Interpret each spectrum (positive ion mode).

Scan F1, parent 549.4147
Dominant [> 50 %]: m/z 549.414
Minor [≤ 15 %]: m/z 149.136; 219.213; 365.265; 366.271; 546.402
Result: Ion formula probably C31H58NaO6+. This scan alone may not settle the call. tR 7.3 min.

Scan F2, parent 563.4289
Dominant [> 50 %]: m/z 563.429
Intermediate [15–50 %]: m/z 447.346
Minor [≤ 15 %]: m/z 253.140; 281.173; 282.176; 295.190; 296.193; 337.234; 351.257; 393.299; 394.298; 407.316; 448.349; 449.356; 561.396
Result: Composition C32H60NaO6+; not identified further. This scan alone may not settle the call. tR 7.4 min.

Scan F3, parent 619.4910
Dominant [> 50 %]: m/z 619.491 [C36H68NaO6+ (precursor)]
Intermediate [15–50 %]: m/z 421.330; 503.407 [C30H56NaO4+]
Minor [≤ 15 %]: m/z 245.228; 305.249; 321.240; 323.255 [C18H36NaO3+]; 393.965; 413.978; 415.971; 422.332; 423.342 [C24H48NaO4+]; 435.339; 449.359 [C26H50NaO4+]; 475.994; 477.989; 504.410; 505.412; 507.402; 540.005; 558.020; 617.514
Result: Ion formula probably C36H68NaO6+. This ion alone may not settle the call. Confidence 0.80. tR 7.4 min.

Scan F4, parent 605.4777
Dominant [> 50 %]: m/z 281.173 [C16H25O4+]; 603.496; 605.476 [C35H66NaO6+ (precursor)]
Minor [≤ 15 %]: m/z 282.175; 321.249; 489.393 [C29H54NaO4+]; 563.435
Result: Likely formula C35H66O6 ([M+Na]+, ion C35H66NaO6+). Likely class: Fatty Acyls. This ion alone may not settle the call. Confidence 0.84. tR 7.6 min.

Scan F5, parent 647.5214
Dominant [> 50 %]: m/z 647.522 [C38H72NaO6+ (precursor)]
Minor [≤ 15 %]: m/z 302.249; 365.264 [C20H38NaO4+]; 561.483 [C34H66NaO4+]; 645.511
Result: Ion formula probably C38H72NaO6+. Confidence 0.51. tR 7.6 min.
Ranked candidates for C38H72O6 [M+Na]+: 4,7-di(decanoyloxy)octyl decanoate, CCCCCCCCCC(=O)OCCCC(CCC(C)OC(=O)CCCCCCCCC)OC(=O)CCCCCCCCC: 0.10; other: 0.90

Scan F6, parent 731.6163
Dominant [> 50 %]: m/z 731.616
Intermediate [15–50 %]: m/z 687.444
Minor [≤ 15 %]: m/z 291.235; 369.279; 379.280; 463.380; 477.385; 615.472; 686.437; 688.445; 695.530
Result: Ion formula probably C44H84NaO6+. This scan alone may not settle the call. tR 7.7 min.

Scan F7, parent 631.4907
Dominant [> 50 %]: m/z 631.491 [C37H68NaO6+ (precursor)]
Intermediate [15–50 %]: m/z 515.407 [C31H56NaO4+]
Minor [≤ 15 %]: m/z 189.162; 221.229; 245.226 [C18H29+]; 263.239; 295.191 [C17H27O4+]; 309.204; 310.209; 323.220; 324.223; 337.235 [C18H34NaO4+]; 338.242; 379.284 [C23H39O4+]; 380.290; 419.312 [C24H44NaO4+]; 420.315; 487.378; 502.386; 516.412; 517.415; 629.515
Result: Ion formula probably C37H68NaO6+. tR 7.8 min.

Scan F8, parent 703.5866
Dominant [> 50 %]: m/z 703.585 [C42H80NaO6+ (precursor)]
Minor [≤ 15 %]: m/z 263.200 [C17H27O2+]; 363.252 [C22H35O4+]; 365.266 [C20H38NaO4+]; 463.376; 464.388; 479.339; 535.383; 589.441 [C34H62NaO6+]; 700.575; 701.626
Result: Ion formula probably C42H80NaO6+. This scan alone may not settle the call. Confidence 0.80. tR 7.9 min.

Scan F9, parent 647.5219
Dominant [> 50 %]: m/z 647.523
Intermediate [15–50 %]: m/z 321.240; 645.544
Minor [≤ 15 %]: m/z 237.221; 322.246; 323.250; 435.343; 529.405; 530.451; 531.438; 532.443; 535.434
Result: Ion formula probably C38H72NaO6+. tR 7.9 min.

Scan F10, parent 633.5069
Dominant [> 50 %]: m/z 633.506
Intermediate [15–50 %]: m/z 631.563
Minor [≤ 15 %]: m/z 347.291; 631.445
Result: Ion formula probably C37H70NaO6+. This scan alone may not settle the call. tR 7.9 min.

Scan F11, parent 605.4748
Dominant [> 50 %]: m/z 605.475 [C35H66NaO6+ (precursor)]
Intermediate [15–50 %]: m/z 489.391 [C29H54NaO4+]
Minor [≤ 15 %]: m/z 177.164; 247.241 [C18H31+]; 265.254; 281.173; 295.189 [C17H27O4+]; 296.195; 337.235; 338.240; 351.251; 352.255; 475.375; 490.394; 491.400
Result: Ion formula probably C35H66NaO6+. This scan alone may not settle the call. Confidence 0.66. tR 8.0 min.

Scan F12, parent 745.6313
Dominant [> 50 %]: m/z 745.632
Minor [≤ 15 %]: m/z 281.175 [C16H25O4+]; 423.272 [C22H40NaO6+]; 477.391; 478.390; 743.551; 743.626
Result: Ion formula probably C45H86NaO6+. Confidence 0.51. tR 8.0 min.

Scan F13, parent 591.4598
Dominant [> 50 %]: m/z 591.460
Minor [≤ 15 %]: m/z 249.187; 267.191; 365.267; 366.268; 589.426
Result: Ion formula probably C34H64NaO6+. tR 8.0 min.

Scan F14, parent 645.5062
Dominant [> 50 %]: m/z 645.506 [C38H70NaO6+ (precursor)]
Intermediate [15–50 %]: m/z 351.252 [C21H35O4+]; 529.422 [C32H58NaO4+]
Minor [≤ 15 %]: m/z 303.228; 305.254; 317.246; 337.234 [C18H34NaO4+]; 352.257; 365.265 [C20H38NaO4+]; 366.269; 379.284 [C23H39O4+]; 419.310; 420.318; 530.427; 531.431
Result: Ion formula probably C38H70NaO6+. This scan alone may not settle the call. Confidence 0.78. tR 8.0 min.

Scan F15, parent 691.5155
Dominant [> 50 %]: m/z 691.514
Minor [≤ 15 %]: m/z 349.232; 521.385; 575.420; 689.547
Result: Ion formula probably C39H72NaO8+. This scan alone may not settle the call. tR 8.1 min.

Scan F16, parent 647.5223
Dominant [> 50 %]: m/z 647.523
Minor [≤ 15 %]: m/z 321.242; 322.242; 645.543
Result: Ion formula probably C38H72NaO6+. tR 8.2 min.

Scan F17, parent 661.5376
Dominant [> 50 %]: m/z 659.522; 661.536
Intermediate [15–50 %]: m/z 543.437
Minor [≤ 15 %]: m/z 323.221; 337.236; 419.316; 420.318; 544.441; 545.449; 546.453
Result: Candidate ion formulas, none certain: C36H73N2O8+, score 0.17. tR 8.2 min.

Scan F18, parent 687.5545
Dominant [> 50 %]: m/z 407.314; 687.555 [C41H76NaO6+ (precursor)]
Minor [≤ 15 %]: m/z 291.231; 347.295; 408.317; 409.319; 555.282; 571.472; 572.473; 619.491 [C36H68NaO6+]; 685.428; 685.523; 685.614
Result: Likely formula C41H76O6 ([M+Na]+, ion C41H76NaO6+). Confidence 0.71. tR 8.3 min.

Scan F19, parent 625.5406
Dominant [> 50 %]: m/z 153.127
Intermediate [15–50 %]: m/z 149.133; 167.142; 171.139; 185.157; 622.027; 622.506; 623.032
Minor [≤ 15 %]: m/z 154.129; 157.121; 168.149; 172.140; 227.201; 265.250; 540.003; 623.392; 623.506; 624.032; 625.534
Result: Ion formula probably C38H73O6+. tR 8.3 min.

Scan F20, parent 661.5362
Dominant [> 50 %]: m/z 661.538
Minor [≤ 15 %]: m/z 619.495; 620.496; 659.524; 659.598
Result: Ion formula probably C39H74NaO6+. This scan alone may not settle the call. tR 8.4 min.

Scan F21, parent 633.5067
Dominant [> 50 %]: m/z 633.507 [C37H70NaO6+ (precursor)]
Minor [≤ 15 %]: m/z 179.104 [C9H16NaO2+]; 295.193; 365.265 [C20H38NaO4+]; 366.270; 477.392; 478.396; 518.431; 631.411; 631.457; 631.542
Result: Ion formula probably C37H70NaO6+. Confidence 0.74. tR 8.5 min.

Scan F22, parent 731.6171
Dominant [> 50 %]: m/z 731.615 [C44H84NaO6+ (precursor)]
Minor [≤ 15 %]: m/z 291.231 [C19H31O2+]; 419.319; 447.349; 449.361; 463.379 [C29H51O4+]; 464.373; 477.402; 478.399; 493.351 [C27H50NaO6+]; 617.488
Result: Ion formula probably C44H84NaO6+. This scan alone may not settle the call. Confidence 0.77. tR 8.5 min.

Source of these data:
Acquired on: maXis
Run type: standard
Method: LC-MS/MS, maXis Q-ToF, positive mode
Material: synthetic acyl ester mixture with fatty acid C6:0
Data set: Synthetic mixtures of acyl esters
Keywords: acyl esters, lipid
